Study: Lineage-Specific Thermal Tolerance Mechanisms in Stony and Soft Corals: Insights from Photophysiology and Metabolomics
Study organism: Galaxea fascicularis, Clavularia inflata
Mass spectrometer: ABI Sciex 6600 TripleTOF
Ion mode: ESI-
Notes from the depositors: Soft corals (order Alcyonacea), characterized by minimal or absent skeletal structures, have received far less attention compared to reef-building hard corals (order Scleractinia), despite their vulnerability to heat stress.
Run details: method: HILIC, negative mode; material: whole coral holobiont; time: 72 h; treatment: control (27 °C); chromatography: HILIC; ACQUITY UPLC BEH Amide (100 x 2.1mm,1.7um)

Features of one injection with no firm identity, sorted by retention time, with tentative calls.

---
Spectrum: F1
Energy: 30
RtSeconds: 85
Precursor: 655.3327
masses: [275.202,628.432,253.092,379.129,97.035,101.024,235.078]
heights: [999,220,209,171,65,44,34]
Candidate ion formulas, none certain: C37H53O6P2- 0.09.

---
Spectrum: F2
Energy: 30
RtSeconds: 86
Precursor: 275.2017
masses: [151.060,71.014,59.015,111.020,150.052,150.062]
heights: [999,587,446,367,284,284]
Ion formula probably C18H27O2-. This scan alone may not settle the call. Much of the strong signal is not assigned to this ion.

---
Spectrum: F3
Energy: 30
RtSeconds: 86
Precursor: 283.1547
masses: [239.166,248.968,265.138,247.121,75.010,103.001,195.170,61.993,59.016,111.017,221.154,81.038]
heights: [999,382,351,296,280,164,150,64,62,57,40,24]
Ion formula probably C15H23O5-. The spectrum may be mixed.

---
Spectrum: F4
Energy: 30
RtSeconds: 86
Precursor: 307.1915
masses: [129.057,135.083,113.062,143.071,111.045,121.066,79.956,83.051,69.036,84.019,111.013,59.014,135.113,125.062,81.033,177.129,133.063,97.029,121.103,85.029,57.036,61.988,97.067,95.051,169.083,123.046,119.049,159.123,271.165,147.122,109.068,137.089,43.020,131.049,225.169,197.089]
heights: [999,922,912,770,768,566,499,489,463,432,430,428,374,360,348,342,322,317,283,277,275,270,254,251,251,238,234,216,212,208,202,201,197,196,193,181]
Ion formula probably C18H27O4-. This scan alone may not settle the call.

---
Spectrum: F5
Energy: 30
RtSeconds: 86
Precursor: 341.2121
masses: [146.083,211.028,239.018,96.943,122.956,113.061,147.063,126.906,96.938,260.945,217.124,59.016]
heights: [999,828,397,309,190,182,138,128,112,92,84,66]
By mass alone: 113.061 C6H9O2-. The spectrum may be mixed.

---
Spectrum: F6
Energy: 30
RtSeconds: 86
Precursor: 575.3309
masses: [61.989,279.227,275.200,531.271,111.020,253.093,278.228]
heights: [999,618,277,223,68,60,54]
Candidate ion formulas, none certain: C31H47N2O8- 0.16. The spectrum may be mixed.

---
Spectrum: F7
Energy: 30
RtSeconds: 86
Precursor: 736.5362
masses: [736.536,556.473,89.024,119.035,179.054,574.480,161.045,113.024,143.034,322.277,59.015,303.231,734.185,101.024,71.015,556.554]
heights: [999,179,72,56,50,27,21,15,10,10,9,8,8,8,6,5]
Ion formula probably C42H74NO9-. Estimated probability 0.84.
Peak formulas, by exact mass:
- 59.015 C2H3O2-
- 89.024 C3H5O3-
- 101.024 C4H5O3-
- 113.024 C5H5O3-
- 119.035 C4H7O4-
- 143.034 C6H7O4-
- 161.045 C6H9O5-
- 303.231 C20H31O2-
- 322.277 C20H36NO2-
- 556.473 C36H62NO3- (C6H12O6 lost)
- 736.536 precursor

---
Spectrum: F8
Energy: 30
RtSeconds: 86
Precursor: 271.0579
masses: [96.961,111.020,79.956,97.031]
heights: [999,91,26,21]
Likely inorganic or metal-containing ion. Estimated probability 0.80. The spectrum may be mixed.

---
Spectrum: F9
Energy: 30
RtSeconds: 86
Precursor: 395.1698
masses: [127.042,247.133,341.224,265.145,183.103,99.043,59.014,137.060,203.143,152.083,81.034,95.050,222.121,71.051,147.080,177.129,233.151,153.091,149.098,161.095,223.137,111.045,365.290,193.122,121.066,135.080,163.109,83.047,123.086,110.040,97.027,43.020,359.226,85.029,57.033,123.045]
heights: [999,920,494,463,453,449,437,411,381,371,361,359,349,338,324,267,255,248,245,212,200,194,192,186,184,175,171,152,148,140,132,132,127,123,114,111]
Ion formula probably C20H27O8-. Estimated probability 0.83. The spectrum may be mixed.
Peak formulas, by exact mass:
- 43.020 C2H3O-
- 57.033 C3H5O-
- 59.014 C2H3O2-
- 71.051 C4H7O-
- 81.034 C5H5O-
- 85.029 C4H5O2-
- 95.050 C6H7O-
- 111.045 C6H7O2-
- 121.066 C8H9O-
- 123.045 C7H7O2-
- 137.060 C8H9O2-
- 149.098 C10H13O-
- 152.083 C9H12O2-•
- 177.129 C12H17O-
- 183.103 C10H15O3-
- 193.122 C12H17O2-
- 203.143 C14H19O- (C6H8O7 lost)
- 247.133 C15H19O3- (C5H8O5 lost)
- 265.145 C15H21O4- (C5H6O4 lost)

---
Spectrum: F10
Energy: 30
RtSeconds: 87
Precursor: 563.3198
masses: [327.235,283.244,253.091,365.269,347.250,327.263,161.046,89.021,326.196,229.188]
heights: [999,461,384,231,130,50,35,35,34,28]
Ion formula probably C31H47O9-. This scan alone may not settle the call. Estimated probability 0.74.
Peak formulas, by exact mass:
- 253.091 C9H17O8-
- 283.244 C21H31-
- 327.235 C22H31O2-
- 365.269 C22H37O4- (C9H10O5 lost)

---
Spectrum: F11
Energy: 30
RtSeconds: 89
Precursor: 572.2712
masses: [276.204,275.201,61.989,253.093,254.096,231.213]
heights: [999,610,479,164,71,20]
Not annotated. The spectrum may be mixed.

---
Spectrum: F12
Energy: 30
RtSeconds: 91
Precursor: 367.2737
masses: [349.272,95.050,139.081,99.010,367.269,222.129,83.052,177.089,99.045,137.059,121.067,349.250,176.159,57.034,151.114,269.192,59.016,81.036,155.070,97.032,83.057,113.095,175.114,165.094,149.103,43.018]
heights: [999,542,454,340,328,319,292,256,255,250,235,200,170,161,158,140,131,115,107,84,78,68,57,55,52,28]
By mass alone: 151.114 C10H15O-, 57.034 C3H5O-. The spectrum may be mixed.

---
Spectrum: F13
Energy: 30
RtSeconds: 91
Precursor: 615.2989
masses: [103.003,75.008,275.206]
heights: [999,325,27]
By mass alone: 103.003 C3H3O4-, 75.008 C2H3O3-. Candidate ion formulas, none certain: C34H47O8S- 0.08.

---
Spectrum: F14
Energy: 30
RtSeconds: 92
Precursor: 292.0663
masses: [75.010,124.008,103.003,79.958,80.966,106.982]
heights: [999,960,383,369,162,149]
Candidate ion formulas, none certain: C11H18NO4S2- 0.60. The first would be C11H19NO4S2 as [M-H]-. If C11H18NO4S2-: fragments: 124.008 C2H6NO3S-, 103.003 C3H3O4-, 80.966 HO3S-, 75.010 C2H3O3-. The spectrum may be mixed.

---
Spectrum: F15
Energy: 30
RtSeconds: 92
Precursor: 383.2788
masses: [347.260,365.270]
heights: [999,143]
Likely formula C22H40O5 ([M-H]-, ion C22H39O5-). Likely class: Fatty Acyls. Estimated probability 0.86.
Peak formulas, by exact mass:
- 347.260 C22H35O3- (2 H2O lost)
- 365.270 C22H37O4- (H2O lost)
Structure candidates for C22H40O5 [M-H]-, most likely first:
- CCCCC(C)CC(O)CCC1C(O)CC(=O)C1CCCCCCC(=O)O (in silico) (7%)
- CCCCC(C)(O)CC=CC1C(O)CC(=O)C1CCCCCCC(O)CO (3%)
- CCCCC(C)(C)C(O)CCC1C(O)CC(=O)C1CCCCCCC(=O)O (in silico) (3%)
- something else (87%)
